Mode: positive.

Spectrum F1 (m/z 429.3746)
95.086 = 0.07 = C7H11+
109.102 = 0.05 = C8H13+
123.117 = 0.05 = C9H15+
135.118 = 0.04 = C10H15+
145.101 = 0.05 = C11H13+
147.118 = 0.07 = C11H15+
149.132 = 0.05 = C11H17+
157.102 = 0.06 = C12H13+
159.119 = 0.09 = C12H15+
175.112 = 0.11 = C12H15O+
393.352 = 0.10 = C29H45+ loss of 2 H2O
411.363 = 0.24 = C29H47O+ loss of H2O
412.367 = 0.08
429.375 = 1.00 = C29H49O2+ precursor
Call: Tentatively CCC(CCC(C)C1CCC2C3C(=O)C=C4CC(O)CCC4(C)C3CCC12C)C(C)C or a related isomer (C29H48O2, [M+H]+). Likely class: Steroids and steroid derivatives. Confidence 0.51. tR 9.4 min.
Chance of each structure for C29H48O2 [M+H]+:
- CCC(CCC(C)C1CCC2C3C(=O)C=C4CC(O)CCC4(C)C3CCC12C)C(C)C 0.35
- CCC(CCC(C)C1CCC2C3C(C=O)=C4CC(O)CCC4(C)C3CCC12C)C(C)C 0.07
- Stigmastane-3,6-dione, CCC(CCC(C)C1CCC2C3CC(=O)C4CC(=O)CCC4(C)C3CCC12C)C(C)C 0.05
- something else 0.53

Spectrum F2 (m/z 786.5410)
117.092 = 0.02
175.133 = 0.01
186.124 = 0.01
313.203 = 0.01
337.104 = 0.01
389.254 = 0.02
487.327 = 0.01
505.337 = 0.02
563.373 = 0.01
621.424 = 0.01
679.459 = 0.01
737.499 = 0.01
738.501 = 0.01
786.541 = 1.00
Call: Tentative composition C44H78NNaO7P+. Another ion of the same compound would help confirm this. tR 9.6 min.

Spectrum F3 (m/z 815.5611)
99.079 = 0.01 = C6H11O+
157.106 = 0.01
186.123 = 0.01
337.105 = 0.01
389.250 = 0.02
447.290 = 0.02
448.299 = 0.01
505.332 = 0.02
621.420 = 0.01
679.459 = 0.02
680.467 = 0.01
737.502 = 0.01
814.033 = 0.01
815.560 = 1.00 = C46H81NaO8P+ precursor
Call: Tentative composition C46H81NaO8P+. Another ion of the same compound would help confirm this. Confidence 0.76. tR 9.8 min.

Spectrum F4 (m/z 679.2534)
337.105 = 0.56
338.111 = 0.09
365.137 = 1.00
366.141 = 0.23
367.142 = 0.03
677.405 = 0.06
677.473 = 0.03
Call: Formula candidates: C40H39O10+ 0.12. tR 9.9 min.

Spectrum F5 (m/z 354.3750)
88.078 = 0.03
102.092 = 0.05 = C5H12NO+
116.108 = 0.04 = C6H14NO+
354.374 = 1.00 = C23H48NO+ precursor
Call: Tentative composition C23H48NO+. Confidence 0.61. tR 10.0 min.

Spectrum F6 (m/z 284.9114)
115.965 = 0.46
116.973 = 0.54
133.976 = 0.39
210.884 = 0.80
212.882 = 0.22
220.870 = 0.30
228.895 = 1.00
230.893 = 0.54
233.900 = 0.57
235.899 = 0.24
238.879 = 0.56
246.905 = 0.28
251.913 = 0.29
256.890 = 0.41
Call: Reads as inorganic or metal-containing ion. Confidence 0.80. tR 10.2 min.

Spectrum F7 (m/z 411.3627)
81.071 = 0.05 = C6H9+
95.088 = 0.07 = C7H11+
109.104 = 0.10
135.112 = 0.08
137.131 = 0.07 = C10H17+
149.094 = 0.06
149.127 = 0.07
161.096 = 0.19 = C11H13O+
163.112 = 0.09 = C11H15O+
175.111 = 0.15 = C12H15O+
175.142 = 0.05
177.164 = 0.09 = C13H21+
275.272 = 0.09 = C20H35+
411.363 = 1.00 = C29H47O+ precursor
Call: C29H47O+; most likely C29H46O as [M+H]+. No structure assigned. Likely class: Steroids and steroid derivatives. Confidence 0.84. tR 10.5 min.
Chance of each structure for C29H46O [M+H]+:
- Stigmasta-4,6-dien-3-one, CCC(CCC(C)C1CCC2C3C=CC4=CC(=O)CCC4(C)C3CCC12C)C(C)C 0.15
- CC=C(CCC(C)C1CCC2C3CC=C4CC(=O)CCC4(C)C3CCC12C)C(C)C 0.15
- CC=C(CCC(C)C1CCC2C3CCC4=C(C)C(=O)CC4(C)C3CCC12C)C(C)C 0.11
- Stigmasta-3,5-dien-7-one, CCC(CCC(C)C1CCC2C3C(=O)C=C4C=CCCC4(C)C3CCC12C)C(C)C 0.05
- something else 0.54

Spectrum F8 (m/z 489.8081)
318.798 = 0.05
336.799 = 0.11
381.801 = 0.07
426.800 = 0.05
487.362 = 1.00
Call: Reads as inorganic or metal-containing ion. Confidence 0.80. tR 10.5 min.

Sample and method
Organism: Homo sapiens
Acquired on: maXis
Preparation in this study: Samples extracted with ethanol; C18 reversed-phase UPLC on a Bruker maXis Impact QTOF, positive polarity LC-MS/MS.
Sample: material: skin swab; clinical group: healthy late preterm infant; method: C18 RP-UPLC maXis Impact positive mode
